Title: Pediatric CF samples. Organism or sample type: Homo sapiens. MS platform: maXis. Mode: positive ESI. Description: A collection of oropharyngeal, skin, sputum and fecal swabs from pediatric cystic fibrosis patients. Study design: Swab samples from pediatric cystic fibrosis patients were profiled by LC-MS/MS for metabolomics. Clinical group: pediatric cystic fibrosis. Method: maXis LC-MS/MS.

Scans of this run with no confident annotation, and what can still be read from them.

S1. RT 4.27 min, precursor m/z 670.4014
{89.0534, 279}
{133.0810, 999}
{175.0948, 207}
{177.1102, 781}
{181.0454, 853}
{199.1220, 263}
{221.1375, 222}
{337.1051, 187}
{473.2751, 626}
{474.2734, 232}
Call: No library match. Formula: undetermined.

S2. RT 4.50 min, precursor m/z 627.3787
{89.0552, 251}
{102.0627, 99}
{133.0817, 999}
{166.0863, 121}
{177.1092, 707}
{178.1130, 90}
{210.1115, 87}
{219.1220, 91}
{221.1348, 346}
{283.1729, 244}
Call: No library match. Formula: undetermined. By mass alone: 166.0863 C9H12NO2+.

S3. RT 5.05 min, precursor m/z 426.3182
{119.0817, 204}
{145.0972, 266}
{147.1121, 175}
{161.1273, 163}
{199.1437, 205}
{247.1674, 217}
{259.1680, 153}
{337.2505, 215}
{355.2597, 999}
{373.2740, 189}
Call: Ion formula C24H44NO5+; adduct and structure open. A better scan would help confirm this. Much of the strong signal is not assigned to this ion.

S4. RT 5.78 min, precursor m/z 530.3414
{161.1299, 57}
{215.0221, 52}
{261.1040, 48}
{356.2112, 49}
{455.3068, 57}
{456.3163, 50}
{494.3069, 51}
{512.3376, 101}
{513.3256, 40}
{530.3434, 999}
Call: Tentative composition C29H49NNaO6+. This ion alone may not settle the call.

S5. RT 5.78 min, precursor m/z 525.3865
{159.1140, 166}
{165.1205, 120}
{213.1583, 169} "C11H21N2O2+"
{227.1739, 111} "C12H23N2O2+"
{241.1924, 110}
{255.2017, 135}
{361.2824, 109} "C22H37N2O2+"
{379.2957, 258} "C22H39N2O3+"
{454.3284, 999} "C29H44NO3+"
{455.3332, 397}
Call: Ion C29H53N2O6+, likely [M+NH4]+ of C29H49NO6; structure open. (p = 0.83)

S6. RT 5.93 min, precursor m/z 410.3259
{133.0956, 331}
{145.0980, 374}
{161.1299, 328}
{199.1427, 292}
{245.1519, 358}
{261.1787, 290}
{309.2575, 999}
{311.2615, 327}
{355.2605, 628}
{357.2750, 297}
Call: Tentative composition C24H44NO4+. Much of the strong signal is not assigned to this ion.

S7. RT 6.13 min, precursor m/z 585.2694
{177.1102, 73}
{199.1691, 143} "C12H23O2+"
{239.1141, 65} "C10H15N4O3+"
{253.1314, 999} "C13H19NO4+•"
{254.1380, 214} "C13H20NO4+"
{337.1022, 310}
{341.1865, 86} "C20H25N2O3+"
{345.1442, 532} "C18H21N2O5+"
{346.1479, 96}
{585.2681, 90} "C33H37N4O6+ precursor"
Call: Tentative composition C33H37N4O6+. (p = 0.59).
Possible structures for C33H36N4O6 [M+H]+ (probability): 6% C=Cc1c(Cc2[nH]c(C=C3NC(=O)C(C)=C3CCC(=O)O)c(C)c2C=C)[nH]c(C=C2NC(=O)C(C)=C2CCC(=O)O)c1C; 5% C=CC1=C(C)C(=Cc2[nH]c(Cc3[nH]c(C=C4NC(=O)C(C)=C4CCC(=O)O)c(CCC(=O)O)c3C)c(C)c2C=C)NC1=O; 5% C=C=c1c(C)c(O)[nH]c1=Cc1[nH]c(Cc2[nH]c(C=c3[nH]c(O)c(C)c3=C=C)c(CCC(=O)O)c2C)c(C)c1CCC(=O)O; 5% C=C=c1c(C)c(O)[nH]c1=Cc1[nH]c(Cc2[nH]c(C=c3[nH]c(O)c(C)c3=CCC(=O)O)c(CCC(=O)O)c2C)c(C)c1C=C; 79% none of these

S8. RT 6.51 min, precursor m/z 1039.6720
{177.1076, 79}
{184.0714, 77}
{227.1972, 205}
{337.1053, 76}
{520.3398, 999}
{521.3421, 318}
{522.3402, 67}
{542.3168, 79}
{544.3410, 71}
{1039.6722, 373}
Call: Tentative composition C52H101N2O14P2+. This ion alone may not settle the call. Much of the strong signal is not assigned to this ion.

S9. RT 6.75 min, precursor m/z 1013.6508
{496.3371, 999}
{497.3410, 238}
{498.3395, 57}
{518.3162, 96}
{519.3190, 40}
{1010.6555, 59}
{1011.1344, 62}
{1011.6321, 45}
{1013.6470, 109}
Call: Tentatively the lipid LPC 16:0 or its isomer PC O-16:0 (C24H50NO7P, [2M+Na]+). This ion alone may not settle the call. (p = 0.57)

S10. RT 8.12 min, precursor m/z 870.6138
{133.0800, 340}
{177.1090, 365}
{307.2608, 999}
{308.2628, 300}
{309.2707, 210}
{335.1872, 407} "C22H25NO2+•"
{395.3646, 370}
{396.3627, 194} "C28H46N+"
{445.2297, 254} "C21H35NO9+•"
{870.6010, 232} "C42H89NNaO15+ precursor"
Call: Tentative composition C42H89NNaO15+. This ion alone may not settle the call. (p = 0.61)

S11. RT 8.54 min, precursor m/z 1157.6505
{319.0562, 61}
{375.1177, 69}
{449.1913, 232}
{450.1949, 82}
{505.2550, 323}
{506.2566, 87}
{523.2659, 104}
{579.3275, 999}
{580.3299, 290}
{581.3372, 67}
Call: Tentative composition C56H103O20P2+. This ion alone may not settle the call. Much of the strong signal is not assigned to this ion.

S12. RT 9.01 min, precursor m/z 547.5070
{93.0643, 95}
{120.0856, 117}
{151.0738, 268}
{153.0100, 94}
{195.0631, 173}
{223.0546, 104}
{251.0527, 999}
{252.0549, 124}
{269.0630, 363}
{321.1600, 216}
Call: Tentative composition C36H67O3+. This ion alone may not settle the call. Much of the strong signal is not assigned to this ion.

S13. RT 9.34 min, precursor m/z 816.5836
{184.0704, 999}
{309.2759, 245} "C18H38NaO2+"
{633.5207, 198}
{757.5127, 269} "C43H75NaO7P+"
{758.5145, 232}
{813.0104, 151}
{813.4852, 202}
{813.6456, 376}
{814.5541, 198}
{814.6461, 208}
Call: Tentative composition C46H84NNaO7P+. This ion alone may not settle the call. (p = 0.55)

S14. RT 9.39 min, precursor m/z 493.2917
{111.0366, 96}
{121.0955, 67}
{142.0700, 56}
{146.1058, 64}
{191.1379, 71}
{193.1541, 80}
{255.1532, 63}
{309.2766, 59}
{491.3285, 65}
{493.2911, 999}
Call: Tentative composition C29H42NaO5+. This ion alone may not settle the call.

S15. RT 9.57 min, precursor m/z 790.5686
{184.0697, 999}
{185.0751, 57}
{309.2722, 50}
{731.4955, 46} "C41H73NaO7P+"
{732.4945, 41} "C40H72NNaO7P+"
{786.5328, 63}
{787.0386, 145}
{787.5431, 102}
{790.5706, 60} "C44H82NNaO7P+ precursor"
Call: Tentative composition C44H82NNaO7P+. (p = 0.82)
